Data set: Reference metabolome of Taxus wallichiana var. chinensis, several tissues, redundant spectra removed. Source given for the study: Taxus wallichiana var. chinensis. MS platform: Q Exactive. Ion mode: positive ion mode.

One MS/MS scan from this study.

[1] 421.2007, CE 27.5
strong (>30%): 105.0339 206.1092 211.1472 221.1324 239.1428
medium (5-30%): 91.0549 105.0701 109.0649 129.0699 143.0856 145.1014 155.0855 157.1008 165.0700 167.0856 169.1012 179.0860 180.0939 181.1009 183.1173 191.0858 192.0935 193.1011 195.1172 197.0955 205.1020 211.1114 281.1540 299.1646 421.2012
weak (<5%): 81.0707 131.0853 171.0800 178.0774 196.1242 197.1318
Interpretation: Tentative composition C26H29O5+. (p = 0.76).
Annotated peaks: 81.0707: C6H9+; 91.0549: C7H7+; 105.0339: C7H5O+; 105.0701: C8H9+; 109.0649: C7H9O+; 129.0699: C10H9+; 131.0853: C10H11+; 143.0856: C11H11+; 145.1014: C11H13+; 155.0855: C12H11+; 157.1008: C12H13+; 165.0700: C13H9+; 167.0856: C13H11+; 169.1012: C13H13+; 171.0800: C12H11O+; 179.0860: C14H11+; 181.1009: C14H13+; 183.1173: C14H15+; 191.0858: C15H11+; 192.0935: C15H12+•; 193.1011: C15H13+; 195.1172: C15H15+; 197.0955: C14H13O+; 197.1318: C15H17+; 205.1020: C16H13+; 206.1092: C16H14+•; 211.1114: C15H15O+; 221.1324: C17H17+; 239.1428: C17H19O+; 281.1540: C19H21O2+; 299.1646: C19H23O3+; 421.2012: precursor
